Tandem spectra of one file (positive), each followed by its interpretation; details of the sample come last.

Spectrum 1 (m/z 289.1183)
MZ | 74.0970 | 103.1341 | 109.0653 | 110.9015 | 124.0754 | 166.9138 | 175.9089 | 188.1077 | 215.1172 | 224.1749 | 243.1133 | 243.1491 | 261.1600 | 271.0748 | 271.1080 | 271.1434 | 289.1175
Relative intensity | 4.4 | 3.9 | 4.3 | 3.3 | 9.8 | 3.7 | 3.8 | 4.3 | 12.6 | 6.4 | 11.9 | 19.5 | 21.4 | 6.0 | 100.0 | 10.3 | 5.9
assignment | - | - | C7H9O+ | - | C7H10NO+ | - | - | C12H14NO+ | - | - | C14H15N2O2+ (loss of CH2O2) | - | - | - | C15H15N2O3+ (loss of H2O) | - | precursor
ID: C15H17N2O4+; most likely C15H16N2O4 as [M+H]+. No structure assigned. Confidence 0.76. tR 6.8 min.

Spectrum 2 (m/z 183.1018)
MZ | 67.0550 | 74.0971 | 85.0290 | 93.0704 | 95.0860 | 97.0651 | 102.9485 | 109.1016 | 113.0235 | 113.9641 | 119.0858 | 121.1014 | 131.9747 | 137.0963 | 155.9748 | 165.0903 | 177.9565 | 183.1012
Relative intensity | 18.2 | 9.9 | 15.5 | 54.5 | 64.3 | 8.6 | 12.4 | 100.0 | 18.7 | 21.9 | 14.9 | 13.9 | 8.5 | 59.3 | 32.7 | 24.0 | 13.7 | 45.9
assignment | C5H7+ | - | C4H5O2+ (loss of C6H10O) | C7H9+ (loss of C3H6O3) | C7H11+ (loss of C3H4O3) | C6H9O+ (loss of C4H6O2) | - | C8H13+ (loss of C2H2O3) | C5H5O3+ (loss of C5H10) | - | C9H11+ (loss of CH2O2 + H2O) | C9H13+ (loss of CH2O3) | - | C9H13O+ (loss of CH2O2) | - | - | - | precursor
ID: C10H15O3+; most likely C10H14O3 as [M+H]+. No structure assigned. Confidence 0.85. tR 6.8 min.

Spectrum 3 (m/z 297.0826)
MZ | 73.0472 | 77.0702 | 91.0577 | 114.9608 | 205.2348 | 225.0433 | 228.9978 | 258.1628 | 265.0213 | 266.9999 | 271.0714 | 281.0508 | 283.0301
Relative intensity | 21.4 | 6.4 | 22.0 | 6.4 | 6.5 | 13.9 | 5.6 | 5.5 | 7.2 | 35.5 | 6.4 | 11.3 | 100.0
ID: Likely iron adduct ion: FeC10H25O4S+. Confidence 0.68. tR 6.8 min.

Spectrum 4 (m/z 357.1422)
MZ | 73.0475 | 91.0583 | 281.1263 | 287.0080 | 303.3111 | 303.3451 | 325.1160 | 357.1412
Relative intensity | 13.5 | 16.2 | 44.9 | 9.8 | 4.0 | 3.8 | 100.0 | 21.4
assignment | - | - | C15H18N2NaO2+ (loss of C2H4O3) | - | - | - | C16H18N2NaO4+ (loss of CH4O) | precursor
ID: C17H22N2NaO5+; most likely C17H22N2O5 as [M+Na]+. No structure assigned. Another ion of the same compound would help confirm this. Confidence 0.86. tR 6.8 min.

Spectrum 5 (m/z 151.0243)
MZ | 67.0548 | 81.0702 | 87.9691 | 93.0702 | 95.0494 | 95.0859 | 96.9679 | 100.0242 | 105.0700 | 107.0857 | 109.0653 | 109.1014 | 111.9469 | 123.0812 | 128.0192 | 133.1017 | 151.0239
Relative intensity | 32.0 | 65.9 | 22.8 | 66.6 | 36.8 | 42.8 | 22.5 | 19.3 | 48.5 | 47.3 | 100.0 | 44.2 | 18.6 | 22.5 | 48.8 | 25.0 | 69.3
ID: No confident formula. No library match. tR 6.8 min.

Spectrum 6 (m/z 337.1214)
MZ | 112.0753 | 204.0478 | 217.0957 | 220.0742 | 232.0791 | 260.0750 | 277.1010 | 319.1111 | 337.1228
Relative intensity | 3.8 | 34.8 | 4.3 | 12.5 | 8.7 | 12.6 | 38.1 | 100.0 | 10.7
assignment | - | C11H10NOS+ | - | C12H12O4+• | C13H14NOS+ | C14H14NO2S+ (loss of C2H7NO2) | C14H17N2O2S+ (loss of C2H4O2) | C16H19N2O3S+ (loss of H2O) | precursor
ID: Best ion formula, uncertain: C16H21N2O4S+. Confidence 0.65. tR 6.9 min.

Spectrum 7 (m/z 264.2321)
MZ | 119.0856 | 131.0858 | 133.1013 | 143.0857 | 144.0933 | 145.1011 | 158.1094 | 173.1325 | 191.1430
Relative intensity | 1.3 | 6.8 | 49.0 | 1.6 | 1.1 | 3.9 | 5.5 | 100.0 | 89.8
assignment | - | C10H11+ | C10H13+ | - | - | - | - | - | C13H19O+ (loss of C4H11N)
ID: Best ion formula, uncertain: C17H30NO+. Confidence 0.73. tR 6.9 min.

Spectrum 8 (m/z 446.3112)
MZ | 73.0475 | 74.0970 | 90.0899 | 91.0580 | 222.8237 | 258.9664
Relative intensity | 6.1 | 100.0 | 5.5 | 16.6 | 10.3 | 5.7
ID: By mass alone: 74.0970 C4H12N+. Tentative formulas, best first: C23H44NO7+, score 0.25. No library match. tR 6.9 min.

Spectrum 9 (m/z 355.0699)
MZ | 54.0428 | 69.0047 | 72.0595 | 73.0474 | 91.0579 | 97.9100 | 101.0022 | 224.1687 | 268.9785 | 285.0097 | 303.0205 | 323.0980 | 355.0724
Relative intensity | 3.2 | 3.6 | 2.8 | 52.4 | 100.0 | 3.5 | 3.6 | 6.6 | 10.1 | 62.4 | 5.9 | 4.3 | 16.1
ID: Likely siloxane background ion. Confidence 0.95. tR 7.0 min.

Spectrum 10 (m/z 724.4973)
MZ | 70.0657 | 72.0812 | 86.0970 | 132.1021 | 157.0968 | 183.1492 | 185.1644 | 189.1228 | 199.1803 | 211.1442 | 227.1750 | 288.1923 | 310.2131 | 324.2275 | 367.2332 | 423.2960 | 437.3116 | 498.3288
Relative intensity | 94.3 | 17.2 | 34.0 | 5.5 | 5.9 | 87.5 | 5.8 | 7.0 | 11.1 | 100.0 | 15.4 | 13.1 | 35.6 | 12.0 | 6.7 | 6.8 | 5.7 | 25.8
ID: By mass alone: 132.1021 C6H14NO2+, 86.0970 C5H12N+, 72.0812 C4H10N+, 70.0657 C4H8N+. Commonly read as 86.0970 (leucine or isoleucine immonium), 70.0657 (proline immonium), though other structures fit. No confident formula. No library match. tR 7.0 min.

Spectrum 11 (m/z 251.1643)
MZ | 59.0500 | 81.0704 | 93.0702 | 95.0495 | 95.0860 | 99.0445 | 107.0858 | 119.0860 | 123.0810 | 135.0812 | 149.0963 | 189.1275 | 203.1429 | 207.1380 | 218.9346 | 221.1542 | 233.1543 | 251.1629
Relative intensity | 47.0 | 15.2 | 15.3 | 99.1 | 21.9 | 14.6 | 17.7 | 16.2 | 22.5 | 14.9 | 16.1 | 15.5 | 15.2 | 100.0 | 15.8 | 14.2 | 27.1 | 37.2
assignment | C3H7O+ | C6H9+ | C7H9+ | C6H7O+ | C7H11+ | C5H7O2+ | C8H11+ | C9H11+ | C8H11O+ | C9H11O+ | C10H13O+ | C13H17O+ (loss of C2H6O2) | C14H19O+ (loss of CH4O2) | C13H19O2+ (loss of C2H4O) | - | C14H21O2+ (loss of CH2O) | C15H21O2+ (loss of H2O) | precursor
ID: C15H23O3+; most likely C15H22O3 as [M+H]+. No structure assigned. Confidence 0.76. tR 7.0 min.

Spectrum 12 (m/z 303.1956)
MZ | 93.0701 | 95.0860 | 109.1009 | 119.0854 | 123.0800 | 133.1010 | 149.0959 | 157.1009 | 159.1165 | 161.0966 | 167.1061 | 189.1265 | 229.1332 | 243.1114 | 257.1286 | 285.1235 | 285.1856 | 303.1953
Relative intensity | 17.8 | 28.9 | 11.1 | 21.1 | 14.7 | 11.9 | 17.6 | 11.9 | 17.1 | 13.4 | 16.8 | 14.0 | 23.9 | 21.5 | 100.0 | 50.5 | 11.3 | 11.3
assignment | C7H9+ | C7H11+ | C8H13+ | C9H11+ | C8H11O+ | C10H13+ | C10H13O+ | C12H13+ | C12H15+ | C11H13O+ | C10H15O2+ | - | - | - | - | - | C19H25O2+ (loss of H2O) | precursor
ID: Ion formula C19H27O3+; adduct and structure open. Confidence 0.97. tR 7.0 min.
Chance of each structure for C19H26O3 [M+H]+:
- 9alpha-hydroxy-androst-4-ene-3,17-dione, CC12CCC3(O)C(CCC4=CC(=O)CCC43C)C1CCC2=O 0.07
- CC12CCC3(O)C(CC=C4C=C(O)CCC43C)C1CCC2=O 0.04
- CC12CC(=O)C3C(CC=C4CC(O)CCC43C)C1CCC2=O 0.04
- other 0.85

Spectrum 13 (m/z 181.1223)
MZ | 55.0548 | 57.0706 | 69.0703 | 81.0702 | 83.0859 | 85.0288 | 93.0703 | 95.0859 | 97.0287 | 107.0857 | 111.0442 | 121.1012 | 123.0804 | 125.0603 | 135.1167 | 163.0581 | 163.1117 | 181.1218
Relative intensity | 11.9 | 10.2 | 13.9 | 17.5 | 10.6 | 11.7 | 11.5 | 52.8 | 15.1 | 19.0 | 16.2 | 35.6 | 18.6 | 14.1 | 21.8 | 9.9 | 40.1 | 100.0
assignment | C4H7+ | C4H9+ | C5H9+ | C6H9+ | C6H11+ (loss of C5H6O2) | C4H5O2+ (loss of C7H12) | C7H9+ (loss of C4H8O2) | C7H11+ (loss of C4H6O2) | C5H5O2+ (loss of C6H12) | C8H11+ (loss of C3H6O2) | C6H7O2+ (loss of C5H10) | C9H13+ (loss of C2H4O2) | C8H11O+ (loss of C3H6O) | C7H9O2+ (loss of C4H8) | C10H15+ (loss of CH2O2) | - | C11H15O+ (loss of H2O) | precursor
ID: Likely Dihydroactinidiolide, CC1(C)CCCC2(C)OC(=O)C=C12 (C11H16O2, [M+H]+). Class: Benzofurans. Confidence 0.79. tR 7.1 min.
Chance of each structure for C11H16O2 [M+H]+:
- Dihydroactinidiolide, CC1(C)CCCC2(C)OC(=O)C=C12 0.79
- other 0.21

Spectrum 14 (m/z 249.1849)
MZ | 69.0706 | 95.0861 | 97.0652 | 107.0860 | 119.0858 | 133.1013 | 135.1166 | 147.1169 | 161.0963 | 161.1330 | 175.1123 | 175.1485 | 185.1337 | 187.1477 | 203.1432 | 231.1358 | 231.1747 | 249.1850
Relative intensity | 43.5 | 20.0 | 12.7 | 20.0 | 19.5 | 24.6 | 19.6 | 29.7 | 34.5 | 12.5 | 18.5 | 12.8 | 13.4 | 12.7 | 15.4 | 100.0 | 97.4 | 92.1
assignment | C5H9+ | C7H11+ | C6H9O+ | C8H11+ | C9H11+ | C10H13+ | C10H15+ | C11H15+ | C11H13O+ (loss of C5H12O) | C12H17+ (loss of C4H8O2) | C12H15O+ (loss of C4H10O) | C13H19+ (loss of C3H6O2) | C14H17+ (loss of C2H8O2) | C14H19+ (loss of C2H6O2) | C14H19O+ (loss of C2H6O) | - | C16H23O+ (loss of H2O) | precursor
ID: Ion formula C16H25O2+; adduct and structure open. Confidence 0.99. tR 7.1 min.

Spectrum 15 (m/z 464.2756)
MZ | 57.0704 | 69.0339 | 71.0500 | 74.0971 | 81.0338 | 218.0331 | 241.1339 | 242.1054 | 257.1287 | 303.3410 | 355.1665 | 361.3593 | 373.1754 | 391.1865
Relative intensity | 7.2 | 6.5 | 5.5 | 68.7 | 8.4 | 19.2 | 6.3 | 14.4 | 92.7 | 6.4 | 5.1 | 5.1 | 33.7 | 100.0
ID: Tentative formulas, best first: C24H38N3O6+, score 0.50. Top candidate: [M+H]+ of C24H37N3O6. If C24H38N3O6+: main product ions: 391.1865 C20H27N2O6+, 257.1287 C15H17N2O2+, 241.1339 C15H17N2O+, 81.0338 C5H5O+, 74.0971 C4H12N+, 71.0500 C4H7O+, 69.0339 C4H5O+, 57.0704 C4H9+. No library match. tR 7.2 min.

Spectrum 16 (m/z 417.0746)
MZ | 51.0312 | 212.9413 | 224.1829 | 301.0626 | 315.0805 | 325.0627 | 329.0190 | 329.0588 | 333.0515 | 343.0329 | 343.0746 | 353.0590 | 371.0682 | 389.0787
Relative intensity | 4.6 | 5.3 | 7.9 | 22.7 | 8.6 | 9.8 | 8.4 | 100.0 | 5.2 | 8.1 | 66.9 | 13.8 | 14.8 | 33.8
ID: Mass differences fit CH2O2 + H2O to 353.0590, C2H2O3 to 343.0746. Tentative formulas, best first: C25H14NaO5+, score 0.15. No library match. tR 7.2 min.

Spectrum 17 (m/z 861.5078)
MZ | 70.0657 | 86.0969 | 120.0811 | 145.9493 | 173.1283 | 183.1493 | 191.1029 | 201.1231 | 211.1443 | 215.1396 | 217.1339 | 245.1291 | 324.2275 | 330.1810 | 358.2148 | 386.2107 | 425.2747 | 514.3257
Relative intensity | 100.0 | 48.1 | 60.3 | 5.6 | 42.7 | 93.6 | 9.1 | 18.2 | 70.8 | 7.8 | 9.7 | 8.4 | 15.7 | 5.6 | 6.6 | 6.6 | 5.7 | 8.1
assignment | C4H8N+ | C5H12N+ | C8H10N+ | - | C8H17N2O2+ | C10H19N2O+ | C7H15N2O4+ | C9H17N2O3+ | C11H19N2O2+ | C10H19N2O3+ | C13H17N2O+ | C14H17N2O2+ | C15H28N6O2+• | - | - | C22H24N7+ | C20H41O9+ | C24H44N5O7+
ID: C42H69N8O11+; most likely C42H68N8O11 as [M+H]+. No structure assigned. Confidence 0.71. tR 7.2 min.
Chance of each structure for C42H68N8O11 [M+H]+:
- CCC(C)C(NC(=O)C1CCCN1CC(O)C(Cc1ccccc1)NC(=O)C(CC(N)=O)NC(=O)C(CC(C)C)NC(=O)C(CO)NC(C)=O)C(=O)NC(C(=O)OC)C(C)C 0.39
- COC(=O)C(NC(=O)C(CC(C)C)NC(=O)C1CCCN1CC(O)C(Cc1ccccc1)NC(=O)C(CC(N)=O)NC(=O)C(CC(C)C)NC(=O)C(CO)NC(C)=O)C(C)C 0.12
- CCC(C)C(NC(=O)C(NC(C)=O)C(C)C)C(=O)N1CCCC1C(O)C(O)C(Cc1ccccc1)NC(=O)C(CC(N)=O)NC(=O)C(CC(C)C)NC(=O)C(CO)NC(C)=O 0.04
- other 0.45

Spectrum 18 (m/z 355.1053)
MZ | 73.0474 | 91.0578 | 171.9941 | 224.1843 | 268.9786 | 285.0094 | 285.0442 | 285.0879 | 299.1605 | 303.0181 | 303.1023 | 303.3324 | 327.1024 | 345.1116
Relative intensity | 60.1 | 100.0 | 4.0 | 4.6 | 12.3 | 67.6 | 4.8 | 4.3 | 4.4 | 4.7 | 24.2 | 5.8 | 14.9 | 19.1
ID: Ion formula C17H20KN2O4+; adduct and structure open. Another ion of the same compound would help confirm this. Much of the strong signal is not assigned to this ion. tR 7.2 min.

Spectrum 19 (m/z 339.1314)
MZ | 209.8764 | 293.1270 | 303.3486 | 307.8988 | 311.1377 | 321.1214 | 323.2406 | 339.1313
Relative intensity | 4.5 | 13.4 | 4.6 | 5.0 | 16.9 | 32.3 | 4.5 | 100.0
assignment | - | C16H18N2NaO2+ (loss of CH2O2) | - | - | C16H20N2NaO3+ (loss of CO) | C17H18N2NaO3+ (loss of H2O) | - | precursor
ID: C17H20N2NaO4+; most likely C17H20N2O4 as [M+Na]+. No structure assigned. Class: Tetrapyrroles and derivatives. Another ion of the same compound would help confirm this. Confidence 0.80. tR 7.2 min.

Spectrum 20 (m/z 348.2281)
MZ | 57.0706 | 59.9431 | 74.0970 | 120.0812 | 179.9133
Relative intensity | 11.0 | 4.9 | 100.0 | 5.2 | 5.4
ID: Tentative formulas, best first: C19H30N3O3+, score 0.64. Top candidate: [M+H]+ of C19H29N3O3. If C19H30N3O3+: fragments: 120.0812 C8H10N+, 74.0970 C4H12N+, 57.0706 C4H9+. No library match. tR 7.3 min.

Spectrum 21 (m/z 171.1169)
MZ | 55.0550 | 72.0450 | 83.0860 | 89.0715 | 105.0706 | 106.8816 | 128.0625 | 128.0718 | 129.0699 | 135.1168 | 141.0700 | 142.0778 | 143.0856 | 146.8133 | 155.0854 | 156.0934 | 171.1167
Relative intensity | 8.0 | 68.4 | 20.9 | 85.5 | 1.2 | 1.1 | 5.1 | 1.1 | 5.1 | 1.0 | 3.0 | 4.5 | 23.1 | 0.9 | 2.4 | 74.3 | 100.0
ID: Ion formula C13H15+; adduct and structure open. tR 7.4 min.

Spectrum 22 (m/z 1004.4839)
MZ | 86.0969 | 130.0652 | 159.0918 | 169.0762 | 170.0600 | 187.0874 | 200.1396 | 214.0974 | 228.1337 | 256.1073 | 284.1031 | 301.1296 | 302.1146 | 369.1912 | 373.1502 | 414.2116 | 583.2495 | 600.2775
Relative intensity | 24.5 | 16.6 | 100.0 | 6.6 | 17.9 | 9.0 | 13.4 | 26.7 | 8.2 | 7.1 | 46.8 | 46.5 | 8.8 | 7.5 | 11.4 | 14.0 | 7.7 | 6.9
assignment | C5H12N+ | C9H8N+ | C10H11N2+ | C11H9N2+ | C11H8NO+ | C11H11N2O+ | C9H18N3O2+ | C12H12N3O+ | - | - | C15H14N3O3+ | - | C15H16N3O4+ | - | C17H25O9+ | C16H28N7O6+ | - | -
ID: Best ion formula, uncertain: C48H66N11O13+. Confidence 0.53. tR 7.4 min.

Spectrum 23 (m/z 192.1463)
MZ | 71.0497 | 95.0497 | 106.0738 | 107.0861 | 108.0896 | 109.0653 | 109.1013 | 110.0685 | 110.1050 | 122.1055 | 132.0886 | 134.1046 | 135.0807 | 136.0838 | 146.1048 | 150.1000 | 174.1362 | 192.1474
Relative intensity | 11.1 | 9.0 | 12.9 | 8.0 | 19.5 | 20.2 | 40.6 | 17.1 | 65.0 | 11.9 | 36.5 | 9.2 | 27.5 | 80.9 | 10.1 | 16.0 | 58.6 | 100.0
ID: Ion formula C13H19O+; adduct and structure open. The selected precursor is its M+1 isotope peak. tR 7.4 min.

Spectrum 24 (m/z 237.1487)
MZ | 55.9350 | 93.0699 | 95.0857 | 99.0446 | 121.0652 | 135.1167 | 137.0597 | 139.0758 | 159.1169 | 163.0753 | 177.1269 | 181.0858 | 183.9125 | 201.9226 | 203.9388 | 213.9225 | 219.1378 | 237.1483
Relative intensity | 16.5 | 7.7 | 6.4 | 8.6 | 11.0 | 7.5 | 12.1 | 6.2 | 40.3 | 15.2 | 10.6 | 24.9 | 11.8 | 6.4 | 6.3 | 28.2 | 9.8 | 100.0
assignment | - | C7H9+ | C7H11+ | C5H7O2+ | C8H9O+ | C10H15+ | C8H9O2+ | C8H11O2+ (loss of C6H10O) | C12H15+ (loss of C2H6O3) | C10H11O2+ (loss of C4H10O) | C12H17O+ (loss of C2H4O2) | C10H13O3+ (loss of C4H8) | - | - | - | - | C14H19O2+ (loss of H2O) | precursor
ID: C14H21O3+; most likely C14H20O3 as [M+H]+. No structure assigned. Confidence 0.86. tR 7.6 min.

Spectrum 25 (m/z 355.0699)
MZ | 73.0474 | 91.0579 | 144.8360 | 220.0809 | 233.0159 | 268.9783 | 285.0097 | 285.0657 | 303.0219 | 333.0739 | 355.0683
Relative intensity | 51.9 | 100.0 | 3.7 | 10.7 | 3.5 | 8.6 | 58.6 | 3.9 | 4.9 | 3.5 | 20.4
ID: Likely siloxane background ion. Confidence 0.95. tR 7.7 min.

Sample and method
Sample origin: Synechocystis sp. PCC 6803 substr. GT-T
Acquired on: Q Exactive HF
Study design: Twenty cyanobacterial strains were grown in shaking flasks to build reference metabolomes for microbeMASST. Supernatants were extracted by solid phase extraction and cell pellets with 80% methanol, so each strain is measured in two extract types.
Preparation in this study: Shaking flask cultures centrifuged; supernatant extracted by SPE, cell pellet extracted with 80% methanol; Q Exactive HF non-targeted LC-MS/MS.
Extract: solid phase extraction
Material: culture supernatant
Setting: shaking flask culture
Dataset: Non-targeted metabolomics with extracts of 20 cyanobacterial strains - contribution to microbeMASST
